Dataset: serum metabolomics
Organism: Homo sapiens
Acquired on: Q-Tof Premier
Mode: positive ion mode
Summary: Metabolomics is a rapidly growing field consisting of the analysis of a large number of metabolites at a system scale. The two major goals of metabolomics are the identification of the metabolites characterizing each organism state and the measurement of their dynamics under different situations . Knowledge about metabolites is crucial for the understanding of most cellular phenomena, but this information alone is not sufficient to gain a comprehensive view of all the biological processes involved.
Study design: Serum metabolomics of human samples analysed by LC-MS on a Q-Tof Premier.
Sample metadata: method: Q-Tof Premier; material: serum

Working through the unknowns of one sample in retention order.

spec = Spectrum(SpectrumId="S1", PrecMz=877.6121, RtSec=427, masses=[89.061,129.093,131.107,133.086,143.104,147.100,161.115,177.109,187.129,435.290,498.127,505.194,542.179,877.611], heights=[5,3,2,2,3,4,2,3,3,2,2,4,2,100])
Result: Low-mass fragments fit 129.093 C7H13O2+, 89.061 C4H9O2+. Commonly read as 89.061 (polyethylene glycol unit), though other structures fit. No confident formula. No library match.

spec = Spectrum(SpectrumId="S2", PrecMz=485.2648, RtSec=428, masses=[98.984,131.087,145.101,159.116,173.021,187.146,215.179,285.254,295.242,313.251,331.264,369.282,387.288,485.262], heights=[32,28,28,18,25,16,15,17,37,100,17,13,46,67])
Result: Best ion formula, uncertain: C25H42O7P+.

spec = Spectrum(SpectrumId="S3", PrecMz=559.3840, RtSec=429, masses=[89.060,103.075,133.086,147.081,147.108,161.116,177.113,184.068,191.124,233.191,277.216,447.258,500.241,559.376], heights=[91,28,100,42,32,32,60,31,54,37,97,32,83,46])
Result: Best ion formula, uncertain: C30H55O9+.

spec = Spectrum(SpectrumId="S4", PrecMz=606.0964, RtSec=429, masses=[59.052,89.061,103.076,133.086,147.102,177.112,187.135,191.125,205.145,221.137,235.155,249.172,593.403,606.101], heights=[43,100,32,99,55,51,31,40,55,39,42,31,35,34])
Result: Low-mass fragments fit 89.061 C4H9O2+. Commonly read as 89.061 (polyethylene glycol unit), though other structures fit. No confident formula. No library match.

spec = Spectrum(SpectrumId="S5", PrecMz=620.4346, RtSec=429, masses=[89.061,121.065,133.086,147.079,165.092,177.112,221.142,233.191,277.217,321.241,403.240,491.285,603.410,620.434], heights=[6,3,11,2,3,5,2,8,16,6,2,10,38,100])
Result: Tentatively Igepal CA, CC(C)(C)CC(C)(C)c1ccc(OCCOCCOCCOCCOCCOCCOCCOCCOCCO)cc1 (C32H58O10, [M+NH4]+). Class: Benzene and substituted derivatives. (p = 0.55).
Annotated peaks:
- m/z 620.434 precursor
- m/z 603.410 C32H59O10+ loss of NH3
- m/z 491.285 C24H43O10+
- m/z 321.241 C20H33O3+
- m/z 277.217 C18H29O2+
- m/z 233.191 C16H25O+
- m/z 177.112 C8H17O4+
- m/z 165.092 C10H13O2+
- m/z 133.086 C6H13O3+
- m/z 121.065 C8H9O+
- m/z 89.061 C4H9O2+
Chance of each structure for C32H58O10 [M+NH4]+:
- Igepal CA, CC(C)(C)CC(C)(C)c1ccc(OCCOCCOCCOCCOCCOCCOCCOCCOCCO)cc1: 55%
- CCCCCCCCc1ccc(OCCOCCOCCOCCOCCOCCOCCOCCOCCO)cc1: 13%
- something else: 32%

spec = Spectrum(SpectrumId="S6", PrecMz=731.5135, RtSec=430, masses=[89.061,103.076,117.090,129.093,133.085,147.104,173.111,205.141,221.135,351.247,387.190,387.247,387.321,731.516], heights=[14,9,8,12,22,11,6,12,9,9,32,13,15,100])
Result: Low-mass fragments fit 129.093 C7H13O2+, 89.061 C4H9O2+. Commonly read as 89.061 (polyethylene glycol unit), though other structures fit. No confident formula. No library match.

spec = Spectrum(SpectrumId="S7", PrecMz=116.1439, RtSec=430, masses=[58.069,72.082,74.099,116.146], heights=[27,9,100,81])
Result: Mass differences fit C3H6 to 74.099. Low-mass fragments fit 72.082 C4H10N+. No confident formula. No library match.

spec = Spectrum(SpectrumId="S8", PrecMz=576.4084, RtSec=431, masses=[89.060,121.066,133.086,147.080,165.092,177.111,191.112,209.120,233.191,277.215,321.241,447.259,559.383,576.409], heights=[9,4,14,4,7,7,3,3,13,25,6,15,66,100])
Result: [M+NH4]+ of C30H54O9, probably Anapoe-X-114, CC(C)(C)CC(C)(C)c1ccc(OCCOCCOCCOCCOCCOCCOCCOCCO)cc1. Class: Benzene and substituted derivatives. (p = 0.72).
Annotated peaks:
- m/z 576.409 precursor
- m/z 559.383 C30H55O9+ loss of NH3
- m/z 447.259 C22H39O9+
- m/z 233.191 C16H25O+
- m/z 209.120 C12H17O3+
- m/z 165.092 C10H13O2+
- m/z 133.086 C6H13O3+
- m/z 121.066 C8H9O+
- m/z 89.060 C4H9O2+
Chance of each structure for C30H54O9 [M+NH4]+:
- Anapoe-X-114, CC(C)(C)CC(C)(C)c1ccc(OCCOCCOCCOCCOCCOCCOCCOCCO)cc1: 72%
- CCCCCCCCc1ccc(OCCOCCOCCOCCOCCOCCOCCOCCO)cc1: 4%
- something else: 24%

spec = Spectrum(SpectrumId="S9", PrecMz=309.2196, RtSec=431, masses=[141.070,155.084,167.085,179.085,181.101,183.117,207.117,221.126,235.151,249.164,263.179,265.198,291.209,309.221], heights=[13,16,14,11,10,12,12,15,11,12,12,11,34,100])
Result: Best ion formula, uncertain: C22H29O+. (p = 0.54).
Annotated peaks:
- m/z 309.221 precursor
- m/z 265.198 C20H25+ loss of C2H4O
- m/z 263.179 C20H23+ loss of C2H6O
- m/z 249.164 C19H21+ loss of C3H8O
- m/z 235.151 C18H19+ loss of C4H10O
- m/z 207.117 C16H15+
- m/z 183.117 C14H15+
- m/z 181.101 C14H13+
- m/z 179.085 C14H11+
- m/z 167.085 C13H11+
- m/z 141.070 C11H9+
Chance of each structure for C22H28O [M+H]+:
- CCC=Cc1ccc2c(c1)CCC1C2CCC2(C)C(=O)CCC12: 15%
- something else: 85%

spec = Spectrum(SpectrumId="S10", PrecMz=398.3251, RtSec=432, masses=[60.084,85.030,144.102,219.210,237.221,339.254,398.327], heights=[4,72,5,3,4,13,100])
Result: Best ion formula, uncertain: C23H44NO4+. (p = 0.80).
Annotated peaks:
- m/z 398.327 precursor
- m/z 339.254 C20H35O4+ loss of C3H9N
- m/z 237.221 C16H29O+
- m/z 219.210 C16H27+
- m/z 144.102 C7H14NO2+
- m/z 85.030 C4H5O2+

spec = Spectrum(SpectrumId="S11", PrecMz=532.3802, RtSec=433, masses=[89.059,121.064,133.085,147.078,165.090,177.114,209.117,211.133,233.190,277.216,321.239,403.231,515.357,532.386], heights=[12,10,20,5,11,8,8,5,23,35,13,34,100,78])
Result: [M+NH4]+ of C28H50O8, probably CC(C)(C)CC(C)(C)c1ccc(OCCOCCOCCOCCOCCOCCOCCO)cc1. Class: Benzene and substituted derivatives. (p = 0.74).
Annotated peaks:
- m/z 532.386 precursor
- m/z 515.357 C28H51O8+ loss of NH3
- m/z 403.231 C20H35O8+
- m/z 277.216 C18H29O2+
- m/z 233.190 C16H25O+
- m/z 211.133 C12H19O3+
- m/z 209.117 C12H17O3+
- m/z 165.090 C10H13O2+
- m/z 121.064 C8H9O+
Chance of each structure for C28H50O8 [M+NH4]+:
- CC(C)(C)CC(C)(C)c1ccc(OCCOCCOCCOCCOCCOCCOCCO)cc1: 74%
- CCCCCC(C)(C)c1ccc(OCCOCCOCCOCCOCCOCCOCCO)cc1: 4%
- something else: 22%

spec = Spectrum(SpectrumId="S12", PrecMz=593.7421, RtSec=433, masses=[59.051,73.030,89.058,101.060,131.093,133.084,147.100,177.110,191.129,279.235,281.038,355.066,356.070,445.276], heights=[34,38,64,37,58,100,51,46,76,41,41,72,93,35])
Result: Low-mass fragments fit 73.030 C3H5O2+. No confident formula. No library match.

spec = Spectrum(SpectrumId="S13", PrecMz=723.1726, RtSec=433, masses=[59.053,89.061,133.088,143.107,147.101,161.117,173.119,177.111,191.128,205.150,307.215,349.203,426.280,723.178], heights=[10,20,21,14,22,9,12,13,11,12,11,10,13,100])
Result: Low-mass fragments fit 89.061 C4H9O2+. Commonly read as 89.061 (polyethylene glycol unit), though other structures fit. No confident formula. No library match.

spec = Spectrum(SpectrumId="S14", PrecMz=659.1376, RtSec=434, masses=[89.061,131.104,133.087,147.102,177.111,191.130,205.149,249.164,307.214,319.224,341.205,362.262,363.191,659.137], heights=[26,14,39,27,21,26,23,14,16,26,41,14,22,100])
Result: Low-mass fragments fit 89.061 C4H9O2+. Commonly read as 89.061 (polyethylene glycol unit), though other structures fit. No confident formula. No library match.

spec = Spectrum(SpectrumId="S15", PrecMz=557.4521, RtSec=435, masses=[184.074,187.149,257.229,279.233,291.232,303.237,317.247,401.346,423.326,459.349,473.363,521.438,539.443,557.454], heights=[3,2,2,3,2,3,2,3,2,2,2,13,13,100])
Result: Mass differences fit H2O to 539.443, 2 H2O to 521.438. No confident formula. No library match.

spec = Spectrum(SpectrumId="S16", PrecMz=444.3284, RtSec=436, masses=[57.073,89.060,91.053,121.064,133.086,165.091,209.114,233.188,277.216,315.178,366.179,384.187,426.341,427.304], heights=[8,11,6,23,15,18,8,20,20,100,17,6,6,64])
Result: The ion is C24H46NO6+. This scan alone may not settle the call.

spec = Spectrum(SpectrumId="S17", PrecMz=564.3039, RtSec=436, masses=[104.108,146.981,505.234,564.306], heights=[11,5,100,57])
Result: A weak lead: LPC 20:5, C28H48NO7P, [M+Na]+. (p = 0.66).
Annotated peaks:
- m/z 564.306 precursor
- m/z 505.234 C25H39NaO7P+ loss of C3H9N
- m/z 146.981 C2H5NaO4P+
- m/z 104.108 C5H14NO+

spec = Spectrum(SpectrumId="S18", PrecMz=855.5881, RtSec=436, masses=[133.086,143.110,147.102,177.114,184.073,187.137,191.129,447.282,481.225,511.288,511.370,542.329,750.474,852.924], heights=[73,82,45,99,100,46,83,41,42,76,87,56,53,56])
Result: No confident formula. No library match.

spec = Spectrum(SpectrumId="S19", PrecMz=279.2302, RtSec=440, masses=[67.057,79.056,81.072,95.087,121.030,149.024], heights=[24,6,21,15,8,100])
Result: The ion is C18H31O2+. This scan alone may not settle the call. Some main peaks are unassigned, so the spectrum may be mixed.

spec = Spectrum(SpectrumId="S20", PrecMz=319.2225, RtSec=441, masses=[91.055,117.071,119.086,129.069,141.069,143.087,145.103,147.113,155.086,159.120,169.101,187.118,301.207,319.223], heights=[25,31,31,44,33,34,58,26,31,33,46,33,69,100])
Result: Low-mass fragments fit 147.113 C6H15N2O2+, 145.103 C11H13+, 143.087 C11H11+, 117.071 C9H9+, 91.055 C7H7+. Commonly read as 91.055 (benzyl or tropylium), though other structures fit. No confident formula. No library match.

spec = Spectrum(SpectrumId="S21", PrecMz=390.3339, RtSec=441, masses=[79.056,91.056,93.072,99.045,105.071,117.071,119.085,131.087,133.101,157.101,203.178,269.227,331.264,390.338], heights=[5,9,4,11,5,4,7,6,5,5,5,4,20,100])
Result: Probably FA 20:4 ester of choline, C25H44NO2, as [M]+. (p = 0.71).
Annotated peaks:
- m/z 390.338 precursor
- m/z 331.264 C22H35O2+ loss of C3H9N
- m/z 157.101 C12H13+
- m/z 133.101 C10H13+
- m/z 131.087 C10H11+
- m/z 119.085 C9H11+
- m/z 117.071 C9H9+
- m/z 105.071 C8H9+
- m/z 99.045 C5H7O2+
- m/z 91.056 C7H7+

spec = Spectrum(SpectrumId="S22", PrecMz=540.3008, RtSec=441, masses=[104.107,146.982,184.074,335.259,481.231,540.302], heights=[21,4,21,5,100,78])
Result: Mass differences fit C3H9N to 481.231. Low-mass fragments fit 104.107 C5H14NO+. Commonly read as 104.107 (choline), though other structures fit. Candidate ion formulas, none certain: C26H48NNaO7P+ (75% of fragment height). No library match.

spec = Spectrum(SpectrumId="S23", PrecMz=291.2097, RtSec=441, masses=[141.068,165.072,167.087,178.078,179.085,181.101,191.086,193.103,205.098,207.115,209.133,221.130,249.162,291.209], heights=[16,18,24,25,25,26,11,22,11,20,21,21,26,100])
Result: Best ion formula, uncertain: C22H27+. This ion alone may not settle the call. (p = 0.73).
Annotated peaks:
- m/z 291.209 precursor
- m/z 209.133 C16H17+ loss of C6H10
- m/z 193.103 C15H13+ loss of C7H14
- m/z 191.086 C15H11+
- m/z 181.101 C14H13+
- m/z 179.085 C14H11+
- m/z 167.087 C13H11+
- m/z 165.072 C13H9+

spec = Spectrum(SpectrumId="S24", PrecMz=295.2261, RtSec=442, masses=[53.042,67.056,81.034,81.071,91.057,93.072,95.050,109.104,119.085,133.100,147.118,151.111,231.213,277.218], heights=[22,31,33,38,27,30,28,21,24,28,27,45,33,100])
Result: Ion C18H31O3+, likely [M+H]+ of C18H30O3; structure open. Class: Fatty Acyls. This scan alone may not settle the call. (p = 0.85).
Annotated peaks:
- m/z 277.218 C18H29O2+ loss of H2O
- m/z 231.213 C17H27+ loss of CH2O2 + H2O
- m/z 151.111 C10H15O+
- m/z 147.118 C11H15+
- m/z 119.085 C9H11+
- m/z 95.050 C6H7O+
- m/z 93.072 C7H9+
- m/z 81.071 C6H9+
- m/z 81.034 C5H5O+

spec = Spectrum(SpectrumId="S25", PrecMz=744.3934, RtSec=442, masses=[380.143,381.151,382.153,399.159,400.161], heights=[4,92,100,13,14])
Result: Candidate ion formulas, none certain: C40H58NO12+ (97% of fragment height). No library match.

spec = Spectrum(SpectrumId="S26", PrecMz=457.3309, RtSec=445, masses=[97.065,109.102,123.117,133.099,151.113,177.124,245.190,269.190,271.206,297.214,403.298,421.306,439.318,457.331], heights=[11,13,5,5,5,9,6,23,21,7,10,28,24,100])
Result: Best ion formula, uncertain: C29H45O4+. (p = 0.79).
Annotated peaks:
- m/z 457.331 precursor
- m/z 271.206 C19H27O+
- m/z 269.190 C19H25O+
- m/z 245.190 C17H25O+
- m/z 151.113 C10H15O+
- m/z 123.117 C9H15+
- m/z 109.102 C8H13+
- m/z 97.065 C6H9O+

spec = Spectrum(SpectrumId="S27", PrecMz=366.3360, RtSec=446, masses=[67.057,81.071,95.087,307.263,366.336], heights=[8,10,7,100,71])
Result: A weak lead: FA 18:2 ester of choline, C23H44NO2, [M]+. (p = 0.62).
Annotated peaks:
- m/z 366.336 precursor
- m/z 307.263 C20H35O2+ loss of C3H9N
- m/z 95.087 C7H11+
- m/z 81.071 C6H9+

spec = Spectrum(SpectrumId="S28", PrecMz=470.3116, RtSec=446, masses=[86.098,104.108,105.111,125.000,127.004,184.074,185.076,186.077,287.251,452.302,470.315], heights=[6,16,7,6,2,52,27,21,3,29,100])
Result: Best ion formula, uncertain: C22H47NO7P+. What was isolated is the M+2 isotope of that ion. (p = 0.56)

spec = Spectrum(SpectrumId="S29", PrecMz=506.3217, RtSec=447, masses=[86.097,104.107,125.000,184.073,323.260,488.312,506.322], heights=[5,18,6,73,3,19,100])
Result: A weak lead: LPC 17:2, C25H48NO7P, [M+H]+. This scan alone may not settle the call. (p = 0.92).
Annotated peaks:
- m/z 506.322 precursor
- m/z 488.312 C25H47NO6P+ loss of H2O
- m/z 323.260 C20H35O3+
- m/z 125.000 C2H6O4P+
- m/z 104.107 C5H14NO+
- m/z 86.097 C5H12N+
